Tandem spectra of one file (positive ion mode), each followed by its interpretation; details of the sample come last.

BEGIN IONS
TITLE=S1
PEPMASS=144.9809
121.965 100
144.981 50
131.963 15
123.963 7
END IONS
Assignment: Reads as inorganic or metal-containing ion. RT = 13.7 min

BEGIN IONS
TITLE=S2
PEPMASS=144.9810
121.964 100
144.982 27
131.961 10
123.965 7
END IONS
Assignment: Reads as inorganic or metal-containing ion. RT = 13.9 min

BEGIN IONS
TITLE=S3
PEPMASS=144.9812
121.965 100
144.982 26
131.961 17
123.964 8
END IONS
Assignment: Reads as inorganic or metal-containing ion. RT = 13.9 min

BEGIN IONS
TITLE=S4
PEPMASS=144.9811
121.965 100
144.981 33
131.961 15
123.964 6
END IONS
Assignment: Reads as inorganic or metal-containing ion. RT = 13.9 min

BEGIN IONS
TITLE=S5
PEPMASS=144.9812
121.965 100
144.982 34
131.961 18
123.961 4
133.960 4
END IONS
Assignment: Reads as inorganic or metal-containing ion. RT = 13.9 min

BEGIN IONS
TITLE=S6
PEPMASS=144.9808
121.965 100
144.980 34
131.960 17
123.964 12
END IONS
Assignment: Reads as inorganic or metal-containing ion. RT = 14.0 min

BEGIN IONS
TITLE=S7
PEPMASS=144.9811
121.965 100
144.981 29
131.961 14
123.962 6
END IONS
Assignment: Reads as inorganic or metal-containing ion. RT = 14.0 min

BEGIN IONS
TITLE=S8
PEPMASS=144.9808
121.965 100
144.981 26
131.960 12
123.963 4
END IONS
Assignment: Reads as inorganic or metal-containing ion. A better scan would help confirm this. RT = 14.0 min

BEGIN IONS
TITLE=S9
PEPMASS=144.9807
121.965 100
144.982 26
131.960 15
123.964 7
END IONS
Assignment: Reads as inorganic or metal-containing ion. A better scan would help confirm this. RT = 14.0 min

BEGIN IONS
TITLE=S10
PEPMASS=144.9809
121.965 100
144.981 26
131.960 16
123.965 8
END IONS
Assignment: Reads as inorganic or metal-containing ion. RT = 14.0 min

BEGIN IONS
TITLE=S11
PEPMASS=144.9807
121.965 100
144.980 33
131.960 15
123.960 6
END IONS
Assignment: Reads as inorganic or metal-containing ion. RT = 14.0 min

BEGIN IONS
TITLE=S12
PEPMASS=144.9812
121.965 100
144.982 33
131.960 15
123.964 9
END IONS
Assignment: Reads as inorganic or metal-containing ion. RT = 14.1 min

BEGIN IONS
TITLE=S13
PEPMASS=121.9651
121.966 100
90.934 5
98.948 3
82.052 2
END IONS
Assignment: Reads as inorganic or metal-containing ion. A better scan would help confirm this. RT = 14.1 min

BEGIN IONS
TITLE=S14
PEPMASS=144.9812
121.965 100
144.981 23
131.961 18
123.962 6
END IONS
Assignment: Reads as inorganic or metal-containing ion. RT = 14.1 min

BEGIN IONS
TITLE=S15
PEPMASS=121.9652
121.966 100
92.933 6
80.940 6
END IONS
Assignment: Reads as inorganic or metal-containing ion. A better scan would help confirm this. RT = 14.1 min

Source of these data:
Sample origin: Citrus sinensis
Instrument: maXis 4G
This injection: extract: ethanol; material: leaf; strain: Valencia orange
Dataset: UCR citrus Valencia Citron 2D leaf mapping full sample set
